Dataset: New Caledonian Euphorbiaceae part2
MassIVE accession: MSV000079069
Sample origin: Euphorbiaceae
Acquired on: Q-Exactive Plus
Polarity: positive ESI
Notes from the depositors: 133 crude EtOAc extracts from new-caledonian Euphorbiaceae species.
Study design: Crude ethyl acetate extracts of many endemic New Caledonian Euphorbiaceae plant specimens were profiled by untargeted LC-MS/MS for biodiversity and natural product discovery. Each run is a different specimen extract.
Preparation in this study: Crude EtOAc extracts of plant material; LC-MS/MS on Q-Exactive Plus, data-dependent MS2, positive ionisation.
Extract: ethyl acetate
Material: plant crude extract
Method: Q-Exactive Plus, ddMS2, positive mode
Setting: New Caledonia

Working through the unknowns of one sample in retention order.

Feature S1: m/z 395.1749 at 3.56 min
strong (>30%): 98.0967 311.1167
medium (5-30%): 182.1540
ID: Low-mass fragments fit 98.0967 C6H12N+.

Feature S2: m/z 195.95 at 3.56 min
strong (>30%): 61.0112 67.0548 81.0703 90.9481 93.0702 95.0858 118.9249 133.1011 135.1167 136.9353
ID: Likely iron adduct ion: FeC4H4N4S+. A better scan would help confirm this. (p = 0.95)

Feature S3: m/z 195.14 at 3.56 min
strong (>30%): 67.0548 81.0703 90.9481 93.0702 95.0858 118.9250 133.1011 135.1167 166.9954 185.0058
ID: Low-mass fragments fit 95.0858 C7H11+, 93.0702 C7H9+, 81.0703 C6H9+, 67.0548 C5H7+.

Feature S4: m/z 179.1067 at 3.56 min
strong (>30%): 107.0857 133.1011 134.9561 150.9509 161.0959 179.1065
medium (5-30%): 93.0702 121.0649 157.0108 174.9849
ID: Low-mass fragments fit 133.1011 C10H13+, 121.0649 C8H9O+, 107.0857 C8H11+, 93.0702 C7H9+.

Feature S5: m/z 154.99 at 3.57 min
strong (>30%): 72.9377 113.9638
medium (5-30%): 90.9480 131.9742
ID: Likely inorganic or metal-containing ion. (p = 0.80)

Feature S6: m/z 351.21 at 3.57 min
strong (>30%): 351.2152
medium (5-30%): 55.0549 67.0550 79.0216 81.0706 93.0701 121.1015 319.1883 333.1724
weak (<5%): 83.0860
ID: Low-mass fragments fit 93.0701 C7H9+, 83.0860 C6H11+, 81.0706 C6H9+, 67.0550 C5H7+, 55.0549 C4H7+.

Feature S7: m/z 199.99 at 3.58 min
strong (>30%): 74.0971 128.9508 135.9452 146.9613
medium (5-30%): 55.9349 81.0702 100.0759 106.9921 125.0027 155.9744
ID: Likely iron adduct ion: FeC4H13O3Cl+. (p = 0.94)

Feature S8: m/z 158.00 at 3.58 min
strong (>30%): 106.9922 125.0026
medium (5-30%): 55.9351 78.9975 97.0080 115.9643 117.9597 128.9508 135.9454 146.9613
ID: Likely inorganic or metal-containing ion. (p = 0.80)

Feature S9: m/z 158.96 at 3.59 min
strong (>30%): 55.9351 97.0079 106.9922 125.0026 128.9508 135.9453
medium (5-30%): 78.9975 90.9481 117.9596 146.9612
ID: Likely inorganic or metal-containing ion. (p = 0.80)

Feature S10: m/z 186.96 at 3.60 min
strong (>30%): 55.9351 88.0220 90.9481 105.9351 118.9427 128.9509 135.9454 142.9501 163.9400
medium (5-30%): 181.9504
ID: Likely inorganic or metal-containing ion. (p = 0.80)

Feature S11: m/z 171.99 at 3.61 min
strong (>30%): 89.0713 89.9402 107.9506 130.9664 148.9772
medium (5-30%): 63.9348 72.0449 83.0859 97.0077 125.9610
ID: Likely inorganic or metal-containing ion. (p = 0.80)

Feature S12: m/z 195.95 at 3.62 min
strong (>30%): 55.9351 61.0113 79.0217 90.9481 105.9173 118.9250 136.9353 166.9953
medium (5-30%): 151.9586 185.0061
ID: Likely iron adduct ion: FeC4H4N4S+. A better scan would help confirm this. (p = 0.95)

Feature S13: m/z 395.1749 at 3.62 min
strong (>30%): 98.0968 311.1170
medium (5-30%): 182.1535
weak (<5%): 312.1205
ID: Low-mass fragments fit 98.0968 C6H12N+.

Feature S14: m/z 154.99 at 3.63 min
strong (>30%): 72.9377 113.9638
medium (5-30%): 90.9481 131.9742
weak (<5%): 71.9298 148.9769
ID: Likely inorganic or metal-containing ion. (p = 0.80)

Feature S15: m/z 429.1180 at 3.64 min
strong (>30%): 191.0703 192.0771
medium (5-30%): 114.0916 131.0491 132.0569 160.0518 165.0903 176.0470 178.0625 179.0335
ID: Low-mass fragments fit 114.0916 C6H12NO+.
